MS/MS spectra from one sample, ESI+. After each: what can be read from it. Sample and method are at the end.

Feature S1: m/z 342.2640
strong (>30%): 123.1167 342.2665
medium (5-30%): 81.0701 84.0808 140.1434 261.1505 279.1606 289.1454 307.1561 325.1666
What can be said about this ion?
Low-mass fragments fit 140.1434 C9H18N+, 123.1167 C9H15+, 84.0808 C5H10N+, 81.0701 C6H9+. tR 6.3 min.

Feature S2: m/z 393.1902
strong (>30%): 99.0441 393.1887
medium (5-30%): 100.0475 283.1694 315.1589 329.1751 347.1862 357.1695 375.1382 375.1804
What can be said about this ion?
Losses from the precursor: H2O to 375.1804, 2 H2O to 357.1695, CH2O2 + H2O to 329.1751. Low-mass fragments fit 99.0441 C5H7O2+. tR 7.2 min.

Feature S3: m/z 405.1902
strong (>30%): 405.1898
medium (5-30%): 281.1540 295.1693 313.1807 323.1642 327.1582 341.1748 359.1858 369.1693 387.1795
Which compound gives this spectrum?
C22H29O7+; most likely C22H28O7 as [M+H]+. No structure assigned. Confidence 0.86. tR 7.1 min.

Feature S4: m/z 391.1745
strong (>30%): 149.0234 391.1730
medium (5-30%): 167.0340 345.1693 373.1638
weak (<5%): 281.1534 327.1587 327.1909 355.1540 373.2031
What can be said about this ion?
Assigned ions: 373.1638 C21H25O6+, 355.1540 C21H23O5+, 345.1693 C20H25O5+, 327.1587 C20H23O4+, 167.0340 C8H7O4+, 149.0234 C8H5O3+. C21H27O7+; most likely C21H26O7 as [M+H]+. No structure assigned. Confidence 0.81. tR 7.1 min.

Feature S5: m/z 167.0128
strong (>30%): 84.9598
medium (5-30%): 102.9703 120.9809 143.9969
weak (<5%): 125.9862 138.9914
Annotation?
Reads as inorganic or metal-containing ion. Confidence 0.80. tR 7.3 min.

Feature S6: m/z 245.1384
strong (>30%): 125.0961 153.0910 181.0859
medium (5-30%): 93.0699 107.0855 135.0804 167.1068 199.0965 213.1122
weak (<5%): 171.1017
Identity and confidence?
Fragments: 199.0965 C10H15O4+, 181.0859 C10H13O3+, 153.0910 C9H13O2+, 135.0804 C9H11O+, 125.0961 C8H13O+, 107.0855 C8H11+. [M+H]+ of C12H20O5; a weak lead is dimethyl 4-oxodecanedioate, COC(=O)CCCCCC(=O)CCC(=O)OC or something close to it. Confidence 0.52. tR 7.2 min.
Candidates for C12H20O5 [M+H]+, with the chance of each: dimethyl 4-oxodecanedioate, COC(=O)CCCCCC(=O)CCC(=O)OC 0.38 | dimethyl 5-oxodecanedioate, COC(=O)CCCCC(=O)CCCC(=O)OC 0.04 | dimethyl 2-(3-oxobutyl)hexanedioate, COC(=O)CCCC(CCC(C)=O)C(=O)OC 0.03 | not listed 0.55

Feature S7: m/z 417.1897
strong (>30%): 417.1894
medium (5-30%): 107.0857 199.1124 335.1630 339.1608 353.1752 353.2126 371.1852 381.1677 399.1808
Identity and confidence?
Tentative composition C23H29O7+. A better scan would help confirm this. Confidence 0.85. tR 7.2 min.

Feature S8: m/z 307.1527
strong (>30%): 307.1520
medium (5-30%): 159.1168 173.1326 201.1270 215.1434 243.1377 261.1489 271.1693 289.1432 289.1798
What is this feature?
Losses from the precursor: H2O to 289.1432, CH2O2 + H2O to 243.1377. Low-mass fragments fit 173.1326 C13H17+, 159.1168 C12H15+. tR 7.0 min.

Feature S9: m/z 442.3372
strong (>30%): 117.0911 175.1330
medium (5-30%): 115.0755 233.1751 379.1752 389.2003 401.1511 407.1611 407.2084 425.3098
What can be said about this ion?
Main product ions: 233.1751 C12H25O4+, 175.1330 C9H19O3+, 117.0911 C6H13O2+. Likely PPG (7), CC(O)COC(C)COC(C)COC(C)COC(C)COC(C)COC(C)CO (C21H44O8, [M+NH4]+). Class: Organooxygen compounds. Confidence 0.70. tR 7.0 min.
Candidates for C21H44O8 [M+NH4]+, with the chance of each: PPG (7), CC(O)COC(C)COC(C)COC(C)COC(C)COC(C)COC(C)CO 0.70 | CC(O)COCC(C)OCC(C)OCC(C)OCC(C)OCC(C)OCC(C)O 0.04 | not listed 0.26

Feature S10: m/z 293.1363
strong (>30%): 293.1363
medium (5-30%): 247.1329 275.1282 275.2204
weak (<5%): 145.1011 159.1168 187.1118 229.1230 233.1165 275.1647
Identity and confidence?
Ion formula C14H22NaO5+; adduct and structure open. This ion alone may not settle the call. Confidence 0.97. tR 6.7 min.

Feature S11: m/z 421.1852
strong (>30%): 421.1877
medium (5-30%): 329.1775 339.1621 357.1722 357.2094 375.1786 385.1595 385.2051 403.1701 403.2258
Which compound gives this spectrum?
Ion formula C22H29O8+; adduct and structure open. A better scan would help confirm this. tR 7.0 min.

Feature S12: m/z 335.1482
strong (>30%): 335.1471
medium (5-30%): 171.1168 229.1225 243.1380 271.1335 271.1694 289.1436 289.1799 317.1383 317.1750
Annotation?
Losses from the precursor: H2O to 317.1383, CH2O2 to 289.1436. Low-mass fragments fit 171.1168 C13H15+. tR 6.5 min.

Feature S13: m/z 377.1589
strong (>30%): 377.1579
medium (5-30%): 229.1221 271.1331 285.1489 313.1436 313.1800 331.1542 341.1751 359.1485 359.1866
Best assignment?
Peaks explained: 359.1485 C20H23O6+, 331.1542 C19H23O5+, 313.1436 C19H21O4+. C20H25O7+; most likely C20H24O7 as [M+H]+. No structure assigned. Confidence 0.88. tR 6.7 min.

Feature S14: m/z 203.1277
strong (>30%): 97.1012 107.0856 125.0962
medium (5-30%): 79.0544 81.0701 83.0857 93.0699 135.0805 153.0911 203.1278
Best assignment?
Fragments: 153.0911 C9H13O2+, 135.0805 C9H11O+, 125.0962 C8H13O+, 107.0856 C8H11+, 97.1012 C7H13+, 83.0857 C6H11+. [M+H]+ of C10H18O4; a weak lead is COC(=O)CCCCCCCC(=O)O or something close to it. Confidence 0.52. tR 7.1 min.
Candidates for C10H18O4 [M+H]+, with the chance of each: COC(=O)CCCCCCCC(=O)O 0.39 | Sebacic acid, O=C(O)CCCCCCCCC(=O)O 0.09 | not listed 0.52

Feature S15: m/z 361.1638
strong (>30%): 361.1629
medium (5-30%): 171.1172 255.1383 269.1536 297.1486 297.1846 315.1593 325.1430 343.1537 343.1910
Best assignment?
Main product ions: 343.1537 C20H23O5+, 325.1430 C20H21O4+, 315.1593 C19H23O4+, 297.1486 C19H21O3+, 269.1536 C18H21O2+, 255.1383 C17H19O2+. C20H25O6+; most likely C20H24O6 as [M+H]+. No structure assigned. Confidence 0.86. tR 7.2 min.

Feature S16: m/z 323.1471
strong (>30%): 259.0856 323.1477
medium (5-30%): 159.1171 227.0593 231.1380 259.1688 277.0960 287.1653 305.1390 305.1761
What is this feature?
Tentative composition C15H24NaO6+. This ion alone may not settle the call. tR 7.1 min.

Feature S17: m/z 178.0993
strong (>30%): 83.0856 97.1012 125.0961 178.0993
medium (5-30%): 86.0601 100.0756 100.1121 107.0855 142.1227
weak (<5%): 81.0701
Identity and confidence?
Fragments: 142.1227 C8H16NO+, 100.1121 C6H14N+, 100.0756 C5H10NO+, 97.1012 C7H13+, 86.0601 C4H8NO+, 83.0856 C6H11+. [M+H]+ of C8H16ClNO; best candidate, uncertain: 8-chlorooctanamide, NC(=O)CCCCCCCCl. Confidence 0.64. tR 6.6 min.
Candidates for C8H16ClNO [M+H]+, with the chance of each: 8-chlorooctanamide, NC(=O)CCCCCCCCl 0.64 | not listed 0.36

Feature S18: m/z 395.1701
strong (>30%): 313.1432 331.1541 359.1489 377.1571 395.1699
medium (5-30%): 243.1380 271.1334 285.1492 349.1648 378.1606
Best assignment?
Peaks explained: 359.1489 C20H23O6+, 349.1648 C19H25O6+, 331.1541 C19H23O5+, 313.1432 C19H21O4+. C20H27O8+; most likely C20H26O8 as [M+H]+. No structure assigned. Confidence 0.87. tR 6.5 min.

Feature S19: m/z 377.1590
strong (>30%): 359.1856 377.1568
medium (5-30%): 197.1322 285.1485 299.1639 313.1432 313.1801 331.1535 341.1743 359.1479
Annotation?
Losses from the precursor: H2O to 359.1479, CH2O2 to 331.1535, CH2O2 + H2O to 313.1432. tR 7.2 min.

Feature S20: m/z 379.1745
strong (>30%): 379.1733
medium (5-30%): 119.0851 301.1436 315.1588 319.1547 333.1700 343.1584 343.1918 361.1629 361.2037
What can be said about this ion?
Assigned ions: 333.1700 C19H25O5+, 315.1588 C19H23O4+. C20H27O7+; most likely C20H26O7 as [M+H]+. No structure assigned. Confidence 0.95. tR 7.3 min.

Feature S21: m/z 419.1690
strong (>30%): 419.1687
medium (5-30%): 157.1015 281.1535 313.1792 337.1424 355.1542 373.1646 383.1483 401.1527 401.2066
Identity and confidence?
Ion formula C22H27O8+; adduct and structure open. A better scan would help confirm this. Confidence 0.96. tR 6.4 min.

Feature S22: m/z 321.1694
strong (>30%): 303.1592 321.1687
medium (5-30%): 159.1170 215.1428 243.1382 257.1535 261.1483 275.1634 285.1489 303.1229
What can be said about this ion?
Assigned ions: 303.1592 C18H23O4+, 285.1489 C18H21O3+, 261.1483 C16H21O3+, 257.1535 C17H21O2+, 243.1382 C16H19O2+, 159.1170 C12H15+. C18H25O5+; most likely C18H24O5 as [M+H]+. No structure assigned. Confidence 0.90. tR 6.4 min.

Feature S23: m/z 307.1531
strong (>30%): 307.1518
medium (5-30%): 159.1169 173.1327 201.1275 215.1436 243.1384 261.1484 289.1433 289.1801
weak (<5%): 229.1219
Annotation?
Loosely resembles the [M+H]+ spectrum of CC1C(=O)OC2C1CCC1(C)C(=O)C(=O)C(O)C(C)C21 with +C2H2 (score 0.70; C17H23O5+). Losses from the precursor: H2O to 289.1433, CH2O2 to 261.1484. Low-mass fragments fit 173.1327 C13H17+, 159.1169 C12H15+. tR 6.5 min.

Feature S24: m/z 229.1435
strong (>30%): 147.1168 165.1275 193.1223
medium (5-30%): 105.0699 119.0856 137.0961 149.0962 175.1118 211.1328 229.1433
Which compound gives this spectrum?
Fragment formulas: 211.1328 C12H19O3+, 193.1223 C12H17O2+, 175.1118 C12H15O+, 165.1275 C11H17O+, 147.1168 C11H15+, 119.0856 C9H11+. Tentatively the lipid FA 12:2;O2 (C12H20O4, [M+H]+). Confidence 0.53. tR 6.5 min.

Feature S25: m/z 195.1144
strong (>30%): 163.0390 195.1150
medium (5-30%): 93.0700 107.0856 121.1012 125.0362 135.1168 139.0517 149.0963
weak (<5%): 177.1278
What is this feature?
Main product ions: 139.0517 C4H12O3P+, 125.0362 C3H10O3P+, 107.0856 C8H11+, 93.0700 C7H9+. Ion formula C8H20O3P+; adduct and structure open. Much of the strong signal is not assigned to this ion. tR 6.9 min.

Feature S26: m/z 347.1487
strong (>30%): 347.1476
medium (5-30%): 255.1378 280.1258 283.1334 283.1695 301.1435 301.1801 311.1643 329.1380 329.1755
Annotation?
Fragment formulas: 329.1380 C19H21O5+, 301.1435 C18H21O4+, 255.1378 C17H19O2+. C19H23O6+; most likely C19H22O6 as [M+H]+. No structure assigned. Confidence 0.90. tR 6.4 min.

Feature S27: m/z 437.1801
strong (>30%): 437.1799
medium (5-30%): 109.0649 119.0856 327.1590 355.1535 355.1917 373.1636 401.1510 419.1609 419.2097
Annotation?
C22H29O9+; most likely C22H28O9 as [M+H]+. No structure assigned. A better scan would help confirm this. Confidence 0.84. tR 6.4 min.

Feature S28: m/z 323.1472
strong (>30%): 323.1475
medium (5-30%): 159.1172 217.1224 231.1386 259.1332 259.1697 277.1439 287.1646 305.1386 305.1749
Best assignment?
Tentative composition C15H24NaO6+. This ion alone may not settle the call. Confidence 0.89. tR 6.7 min.

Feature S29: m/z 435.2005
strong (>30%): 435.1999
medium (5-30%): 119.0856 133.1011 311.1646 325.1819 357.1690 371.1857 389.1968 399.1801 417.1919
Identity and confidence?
C23H31O8+; most likely C23H30O8 as [M+H]+. No structure assigned. A better scan would help confirm this. Confidence 0.77. tR 7.0 min.

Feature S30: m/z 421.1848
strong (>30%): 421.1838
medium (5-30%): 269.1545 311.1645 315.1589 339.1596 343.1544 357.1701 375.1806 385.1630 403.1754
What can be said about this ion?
C22H29O8+; most likely C22H28O8 as [M+H]+. No structure assigned. Confidence 0.86. tR 6.3 min.
Candidates for C22H28O8 [M+H]+, with the chance of each: CC1CC12C(=O)C1=C(C(=O)C2O)C2(C)CCCC(C)(CC(=O)O)C2C(O)C1OC=O 0.10 | not listed 0.90

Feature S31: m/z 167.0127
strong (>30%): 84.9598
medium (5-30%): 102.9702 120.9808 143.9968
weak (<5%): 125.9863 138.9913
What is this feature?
Reads as inorganic or metal-containing ion. Confidence 0.80. tR 6.4 min.

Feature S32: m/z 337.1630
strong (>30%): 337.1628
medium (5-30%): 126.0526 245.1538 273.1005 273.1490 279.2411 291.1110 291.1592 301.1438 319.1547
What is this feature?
Not annotated. tR 7.1 min.

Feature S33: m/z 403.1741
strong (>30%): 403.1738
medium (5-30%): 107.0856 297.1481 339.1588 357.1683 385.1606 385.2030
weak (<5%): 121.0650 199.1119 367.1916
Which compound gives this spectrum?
Tentative composition C22H27O7+. A better scan would help confirm this. Confidence 0.87. tR 6.8 min.

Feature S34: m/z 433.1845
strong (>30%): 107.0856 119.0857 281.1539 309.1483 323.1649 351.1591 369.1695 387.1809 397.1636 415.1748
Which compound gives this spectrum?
Losses from the precursor: H2O to 415.1748, 2 H2O to 397.1636, CH2O2 + H2O to 369.1695. Low-mass fragments fit 119.0857 C9H11+, 107.0856 C8H11+. tR 6.4 min.

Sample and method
Source given for the study: environmental samples
Acquired on: Q Exactive
Method: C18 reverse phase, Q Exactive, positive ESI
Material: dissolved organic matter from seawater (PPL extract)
Extract: solid phase extraction (PPL), methanol
Title: Lab ETNP 2017 and 2018
Keywords: DOM, marine metabolomes
